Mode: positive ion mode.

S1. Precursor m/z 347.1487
347.150;1.00(C19H23O6+ (precursor))  329.175;0.82  167.071;0.60(C9H11O3+)  171.117;0.60(C13H15+)  301.144;0.57(C18H21O4+)  107.086;0.56(C8H11+)
301.181;0.56  149.060;0.56(C9H9O2+)  287.130;0.55(C17H19O4+)  241.123;0.55(C16H17O2+)  269.118;0.51(C17H17O3+)  227.108;0.51(C15H15O2+)
329.139;0.51(C19H21O5+)  93.071;0.51(C7H9+)  109.066;0.49(C7H9O+)  119.086;0.49(C9H11+)  283.170;0.47  213.129;0.47(C15H17O+)
133.102;0.46  81.071;0.45(C6H9+)  255.140;0.45(C17H19O2+)  287.165;0.43
Interpretation: C19H23O6+; most likely C19H22O6 as [M+H]+. No structure assigned. tR 7.8 min.

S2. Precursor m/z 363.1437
345.171;1.00  285.150;0.73(C18H21O3+)  363.144;0.72(C19H23O7+ (precursor))  299.165;0.64  317.176;0.61  257.154;0.58(C17H21O2+)
303.160;0.56  215.107;0.55(C14H15O2+)  257.118;0.54(C16H17O3+)  243.139;0.53(C16H19O2+)  327.159;0.51  171.117;0.50(C13H15+)
157.101;0.50(C12H13+)  229.124;0.49(C15H17O2+)  119.086;0.48(C9H11+)  225.128;0.47(C16H17O+)  243.102;0.47  145.102;0.47
111.045;0.47(C6H7O2+)  303.124;0.45(C17H19O5+)  109.066;0.44(C7H9O+)  271.134;0.44(C17H19O3+)
Interpretation: C19H23O7+; most likely C19H22O7 as [M+H]+. No structure assigned. tR 7.8 min.
Structure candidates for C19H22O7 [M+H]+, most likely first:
Nagilactone C, CC(C)c1oc(=O)cc2c1C(O)C1OC(=O)C3(C)C(O)C4OC4C2(C)C13 (0.07)
CC1C(=O)OC2CC34C5OC(=O)C3(OC3OC(=O)C(C)C34C(C)C5C)C21 (0.04)
none of these (0.89)

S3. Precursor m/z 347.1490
347.150;1.00(C19H23O6+ (precursor))  329.176;0.83  176.074;0.82  156.103;0.74  241.123;0.58(C16H17O2+)  301.145;0.58(C18H21O4+)
121.065;0.56(C8H9O+)  287.129;0.53(C17H19O4+)  93.071;0.53(C7H9+)  227.108;0.51(C15H15O2+)  301.181;0.47  157.102;0.45(C12H13+)
269.154;0.45(C18H21O2+)  128.071;0.45  329.139;0.45(C19H21O5+)  194.085;0.44  329.211;0.44  283.170;0.43
287.165;0.43  199.113;0.43(C14H15O+)  107.086;0.42(C8H11+)  167.071;0.41(C9H11O3+)
Interpretation: C19H23O6+; most likely C19H22O6 as [M+H]+. No structure assigned. tR 7.5 min.

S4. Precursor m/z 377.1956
359.149;1.00  299.128;0.77(C18H19O4+)  238.217;0.73  377.198;0.65(C21H29O6+ (precursor))  331.154;0.63(C19H23O5+)  271.133;0.62(C17H19O3+)
317.140;0.61(C18H21O5+)  257.118;0.58(C16H17O3+)  229.123;0.58(C15H17O2+)  211.113;0.58(C15H15O+)  359.187;0.56(C21H27O5+)  243.102;0.55(C15H15O3+)
119.086;0.52(C9H11+)  225.128;0.51(C16H17O+)  109.065;0.50(C7H9O+)  239.108;0.49  171.117;0.48(C13H15+)  313.144;0.48(C19H21O4+)
285.113;0.47  243.139;0.47(C16H19O2+)  253.124;0.47  299.165;0.46(C19H23O3+)
Interpretation: C21H29O6+; most likely C21H28O6 as [M+H]+. No structure assigned. tR 7.5 min.

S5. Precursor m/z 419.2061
288.291;1.00  201.113;0.75(C10H17O4+)  111.045;0.41(C6H7O2+)  81.071;0.40(C6H9+)  83.050;0.39(C5H7O+)  109.066;0.39(C7H9O+)
93.071;0.38(C7H9+)  119.086;0.38(C9H11+)  107.086;0.37(C8H11+)  95.086;0.36(C7H11+)  123.081;0.36  135.081;0.36
113.060;0.34(C6H9O2+)  341.138;0.32  95.050;0.32(C6H7O+)  121.102;0.32  133.102;0.32  105.071;0.31(C8H9+)
163.076;0.31(C10H11O2+)  129.055;0.29(C6H9O3+)  157.102;0.29(C12H13+)  189.092;0.29(C12H13O2+)
Interpretation: C23H31O7+; most likely C23H30O7 as [M+H]+. No structure assigned. tR 7.9 min.

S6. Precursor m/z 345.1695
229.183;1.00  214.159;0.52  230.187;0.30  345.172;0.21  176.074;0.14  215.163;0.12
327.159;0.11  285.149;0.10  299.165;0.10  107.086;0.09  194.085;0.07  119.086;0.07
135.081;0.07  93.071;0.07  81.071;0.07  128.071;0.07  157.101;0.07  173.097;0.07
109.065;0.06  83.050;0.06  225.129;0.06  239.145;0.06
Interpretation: Ion formula C20H25O5+; adduct and structure open. Possibly formed in the source. tR 7.5 min.

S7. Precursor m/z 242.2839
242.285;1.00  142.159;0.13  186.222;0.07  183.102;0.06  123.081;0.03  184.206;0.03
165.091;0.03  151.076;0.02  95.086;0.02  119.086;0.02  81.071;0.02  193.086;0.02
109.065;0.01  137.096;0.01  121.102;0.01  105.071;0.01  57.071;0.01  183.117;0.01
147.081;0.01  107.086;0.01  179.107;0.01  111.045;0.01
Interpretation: Tentatively Tetrabutylammonium, CCCC[N+](CCCC)(CCCC)CCCC or a related isomer (C16H36N, [M]+). tR 7.7 min.

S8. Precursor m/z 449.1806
288.290;1.00  87.045;0.64(C4H7O2+)  216.175;0.58  107.086;0.39(C8H11+)  85.029;0.35(C4H5O2+)  83.050;0.35(C5H7O+)
81.071;0.35(C6H9+)  99.045;0.34(C5H7O2+)  135.081;0.34  109.065;0.34(C7H9O+)  371.147;0.33  95.050;0.33(C6H7O+)
119.086;0.33(C9H11+)  93.071;0.32(C7H9+)  289.294;0.32  123.081;0.31  121.102;0.30  145.102;0.30
161.097;0.30(C11H13O+)  311.128;0.29(C19H19O4+)  95.086;0.29(C7H11+)  133.102;0.29
Interpretation: Ion formula probably C23H29O9+. This ion alone may not settle the call. tR 7.8 min.

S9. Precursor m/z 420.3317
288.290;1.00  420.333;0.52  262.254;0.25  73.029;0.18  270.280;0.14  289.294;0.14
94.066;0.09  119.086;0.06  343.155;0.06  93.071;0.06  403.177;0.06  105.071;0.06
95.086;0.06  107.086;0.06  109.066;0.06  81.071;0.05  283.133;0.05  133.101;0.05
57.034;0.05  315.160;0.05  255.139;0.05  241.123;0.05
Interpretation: Mass differences fit C5H8O4 to 288.290. Ranked ion formulas (unconfirmed): C22H46NO6+, score 0.57. Assuming C22H46NO6+: main product ions: 288.290 C17H38NO2+, 270.280 C17H36NO+, 119.086 C9H11+, 109.066 C7H9O+, 107.086 C8H11+, 105.071 C8H9+, 95.086 C7H11+, 93.071 C7H9+, 81.071 C6H9+, 73.029 C3H5O2+, 57.034 C3H5O+. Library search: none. tR 7.7 min.

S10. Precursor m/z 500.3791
59.050;1.00(C3H7O+)  117.092;0.41(C6H13O2+)  175.133;0.14(C9H19O3+)  57.035;0.07(C3H5O+)  233.175;0.05(C12H25O4+)  115.076;0.04
Interpretation: Tentatively PPG (8), CC(O)COC(C)COC(C)COC(C)COC(C)COC(C)COC(C)COC(C)CO (C24H50O9, [M+NH4]+). Class: Organooxygen compounds. tR 7.6 min.
Structure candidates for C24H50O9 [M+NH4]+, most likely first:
PPG (8), CC(O)COC(C)COC(C)COC(C)COC(C)COC(C)COC(C)COC(C)CO (0.70)
CC(O)COC(C)COC(C)COC(C)COCC(C)OCC(C)OCC(C)OCC(C)O (0.06)
none of these (0.24)

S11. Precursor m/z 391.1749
149.024;1.00(C8H5O3+)  391.175;0.99(C21H27O7+ (precursor))  313.145;0.85(C19H21O4+)  373.164;0.81  285.150;0.67(C18H21O3+)  331.156;0.66(C19H23O5+)
271.135;0.63(C17H19O3+)  345.172;0.57(C20H25O5+)  107.086;0.53(C8H11+)  109.066;0.53(C7H9O+)  253.125;0.51  267.139;0.49(C18H19O2+)
211.114;0.47(C15H15O+)  119.086;0.46(C9H11+)  327.161;0.46(C20H23O4+)  225.129;0.46(C16H17O+)  95.086;0.46(C7H11+)  359.152;0.45(C20H23O6+)
243.139;0.45(C16H19O2+)  123.081;0.45  145.102;0.44  295.134;0.44(C19H19O3+)
Interpretation: C21H27O7+; most likely C21H26O7 as [M+H]+. No structure assigned. tR 7.8 min.
Structure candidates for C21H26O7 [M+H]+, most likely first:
Salvinorin B, COC(=O)C1CC(O)C(=O)C2C1(C)CCC1C(=O)OC(c3ccoc3)CC12C (0.39)
C=C(C)C1CC=C2CC(CC(C(=O)OC)C(=O)CC(=O)C3(C)OC3C1)OC2=O (0.16)
C=C(C)C1CCC2=CC(CC3(C)CC(=O)C(O3)C(C(=O)OC)C(=O)C1)OC2=O (0.04)
none of these (0.41)

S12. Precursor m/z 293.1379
293.140;1.00(C16H21O5+ (precursor))  233.117;0.81  173.097;0.74(C12H13O+)  187.112;0.68(C13H15O+)  215.107;0.63(C14H15O2+)  145.102;0.55
275.129;0.53(C16H19O4+)  247.133;0.52(C15H19O3+)  205.123;0.51(C13H17O2+)  233.081;0.46  201.091;0.43(C13H13O2+)  219.102;0.43(C13H15O3+)
159.117;0.42(C12H15+)  261.112;0.42  191.107;0.42(C12H15O2+)  159.081;0.41(C11H11O+)  119.086;0.41(C9H11+)  234.115;0.40
126.022;0.38  229.123;0.36(C15H17O2+)  95.086;0.35(C7H11+)  275.165;0.34
Interpretation: Ion formula C16H21O5+; adduct and structure open. tR 7.9 min.

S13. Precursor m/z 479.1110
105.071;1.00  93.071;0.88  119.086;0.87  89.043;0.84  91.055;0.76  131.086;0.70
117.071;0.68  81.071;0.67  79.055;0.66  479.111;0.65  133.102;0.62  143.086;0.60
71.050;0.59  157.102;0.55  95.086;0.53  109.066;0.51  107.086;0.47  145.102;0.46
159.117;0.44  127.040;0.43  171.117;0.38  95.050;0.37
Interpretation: Fragments with one fitting formula: 171.117 C13H15+, 159.117 C12H15+, 157.102 C12H13+, 143.086 C11H11+, 131.086 C10H11+, 127.040 C6H7O3+, 119.086 C9H11+, 117.071 C9H9+, 109.066 C7H9O+, 107.086 C8H11+, 105.071 C8H9+, 95.086 C7H11+, 95.050 C6H7O+, 93.071 C7H9+, 91.055 C7H7+, 81.071 C6H9+, 79.055 C6H7+. Ranked ion formulas (unconfirmed): C21H23N2O9S+, score 0.31; C29H19O7+, score 0.17. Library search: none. tR 7.9 min.

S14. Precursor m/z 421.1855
288.290;1.00  343.154;0.83(C20H23O5+)  93.071;0.67(C7H9+)  109.066;0.64(C7H9O+)  297.149;0.63(C19H21O3+)  283.133;0.61(C18H19O3+)
107.086;0.60(C8H11+)  81.071;0.59(C6H9+)  133.102;0.58  119.086;0.57(C9H11+)  403.175;0.57  421.190;0.57(C22H29O8+ (precursor))
145.102;0.55  105.071;0.54(C8H9+)  123.081;0.53  83.050;0.52(C5H7O+)  95.086;0.51(C7H11+)  95.050;0.50(C6H7O+)
329.139;0.50(C19H21O5+)  241.124;0.49(C16H17O2+)  325.144;0.49(C20H21O4+)  171.117;0.48(C13H15+)
Interpretation: C22H29O8+; most likely C22H28O8 as [M+H]+. No structure assigned. tR 7.6 min.

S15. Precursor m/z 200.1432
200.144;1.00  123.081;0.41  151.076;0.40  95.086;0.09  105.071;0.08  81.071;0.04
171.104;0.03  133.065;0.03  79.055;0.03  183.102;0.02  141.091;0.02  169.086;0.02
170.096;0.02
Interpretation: Ion formula C14H18N+; adduct and structure open. tR 7.6 min.

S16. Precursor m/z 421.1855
288.290;1.00  343.154;0.36(C20H23O5+)  93.071;0.33(C7H9+)  421.189;0.31(C22H29O8+ (precursor))  289.294;0.30  283.133;0.28(C18H19O3+)
107.086;0.28(C8H11+)  403.174;0.27  119.086;0.26(C9H11+)  109.065;0.25(C7H9O+)  83.050;0.24(C5H7O+)  241.123;0.24(C16H17O2+)
255.139;0.24(C17H19O2+)  315.160;0.23(C19H23O4+)  105.071;0.23(C8H9+)  145.102;0.23  95.086;0.23(C7H11+)  157.102;0.23(C12H13+)
227.108;0.22(C15H15O2+)  73.029;0.22(C3H5O2+)  135.081;0.21  297.149;0.21(C19H21O3+)
Interpretation: C22H29O8+; most likely C22H28O8 as [M+H]+. No structure assigned. tR 7.9 min.

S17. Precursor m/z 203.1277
125.097;1.00(C8H13O+)  97.102;0.85(C7H13+)  107.086;0.28(C8H11+)  83.086;0.28(C6H11+)  203.128;0.22(C10H19O4+ (precursor))  55.055;0.21(C4H7+)
135.081;0.17  153.091;0.12(C9H13O2+)  67.055;0.09(C5H7+)  79.055;0.08(C6H7+)  81.071;0.08(C6H9+)  93.071;0.07(C7H9+)
69.035;0.06(C4H5O+)  157.123;0.06(C9H17O2+)  126.100;0.05  69.071;0.05(C5H9+)  171.102;0.04  98.105;0.03
157.102;0.03  189.113;0.03
Interpretation: Tentatively COC(=O)CCCCCCCC(=O)O or a related isomer (C10H18O4, [M+H]+). tR 7.8 min.
Structure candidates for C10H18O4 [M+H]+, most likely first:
COC(=O)CCCCCCCC(=O)O (0.39)
Sebacic acid, O=C(O)CCCCCCCCC(=O)O (0.09)
none of these (0.52)

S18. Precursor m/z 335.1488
335.149;1.00(C18H23O6+ (precursor))  317.176;0.65  257.118;0.60(C16H17O3+)  229.123;0.60(C15H17O2+)  215.107;0.58(C14H15O2+)  317.139;0.52(C18H21O5+)
187.112;0.52(C13H15O+)  275.129;0.48(C16H19O4+)  289.144;0.47(C17H21O4+)  271.170;0.45  119.086;0.42(C9H11+)  159.117;0.42(C12H15+)
173.097;0.41(C12H13O+)  243.139;0.40(C16H19O2+)  243.102;0.37(C15H15O3+)  157.102;0.37(C12H13+)  303.125;0.37(C17H19O5+)  171.117;0.37(C13H15+)
289.180;0.37  145.102;0.36  95.086;0.35(C7H11+)  107.086;0.35(C8H11+)
Interpretation: Ion formula C18H23O6+; adduct and structure open. tR 7.8 min.

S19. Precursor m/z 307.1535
307.156;1.00(C17H23O5+ (precursor))  217.050;0.87  289.144;0.65(C17H21O4+)  229.123;0.60(C15H17O2+)  289.108;0.59  187.112;0.58(C13H15O+)
173.096;0.57(C12H13O+)  247.134;0.56(C15H19O3+)  261.149;0.52(C16H21O3+)  201.128;0.51(C14H17O+)  159.117;0.49(C12H15+)  145.102;0.49
247.098;0.45(C14H15O4+)  201.091;0.44(C13H13O2+)  119.086;0.42(C9H11+)  215.107;0.40(C14H15O2+)  243.139;0.39(C16H19O2+)  159.081;0.38(C11H11O+)
233.117;0.36  229.087;0.35(C14H13O3+)  109.066;0.34(C7H9O+)  187.076;0.34(C12H11O2+)
Interpretation: C17H23O5+; most likely C17H22O5 as [M+H]+. No structure assigned. tR 7.5 min.

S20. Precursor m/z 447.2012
429.313;1.00  184.134;0.76  119.086;0.74(C9H11+)  107.086;0.74(C8H11+)  105.071;0.65(C8H9+)  109.066;0.65(C7H9O+)
95.086;0.64(C7H11+)  135.081;0.63  133.102;0.62  429.141;0.61  121.102;0.59  93.071;0.59(C7H9+)
173.097;0.55(C12H13O+)  83.050;0.54(C5H7O+)  95.050;0.52(C6H7O+)  161.097;0.52(C11H13O+)  177.091;0.50(C11H13O2+)  121.066;0.49(C8H9O+)
149.097;0.48(C10H13O+)  123.081;0.48  97.066;0.48(C6H9O+)  81.071;0.45(C6H9+)
Interpretation: C24H31O8+; most likely C24H30O8 as [M+H]+. No structure assigned. tR 7.4 min.

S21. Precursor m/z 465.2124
109.066;1.00(C7H9O+)  123.081;0.94  83.050;0.93(C5H7O+)  107.086;0.93(C8H11+)  119.086;0.88(C9H11+)  288.291;0.86
447.204;0.86(C24H31O8+)  95.086;0.84(C7H11+)  95.050;0.84(C6H7O+)  81.071;0.82(C6H9+)  105.071;0.82(C8H9+)  121.102;0.79
93.071;0.78(C7H9+)  147.081;0.77(C10H11O+)  159.081;0.77(C11H11O+)  133.102;0.75  151.076;0.75(C9H11O2+)  161.097;0.74(C11H13O+)
135.081;0.74  69.035;0.73(C4H5O+)  313.144;0.70(C19H21O4+)  173.096;0.70(C12H13O+)
Interpretation: C24H33O9+; most likely C24H32O9 as [M+H]+. No structure assigned. tR 7.9 min.

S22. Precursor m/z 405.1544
214.159;1.00  215.107;0.76(C14H15O2+)  387.182;0.45  119.086;0.39(C9H11+)  107.086;0.38(C8H11+)  341.175;0.37
327.159;0.37  83.050;0.34(C5H7O+)  93.071;0.33(C7H9+)  157.102;0.32(C12H13+)  133.102;0.31  267.138;0.31(C18H19O2+)
262.253;0.30  109.066;0.30(C7H9O+)  345.171;0.30  171.117;0.29(C13H15+)  173.096;0.29(C12H13O+)  161.096;0.28(C11H13O+)
137.060;0.28(C8H9O2+)  105.071;0.28(C8H9+)  189.092;0.28(C12H13O2+)  159.081;0.28(C11H11O+)
Interpretation: Ion formula C21H25O8+; adduct and structure open. Possibly formed in the source. tR 7.6 min.

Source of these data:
Listed for the study as a whole: Synechococcus, environmental samples
Instrument: Q Exactive
Method: Pos mode, MS2
Material: marine DOM
Project: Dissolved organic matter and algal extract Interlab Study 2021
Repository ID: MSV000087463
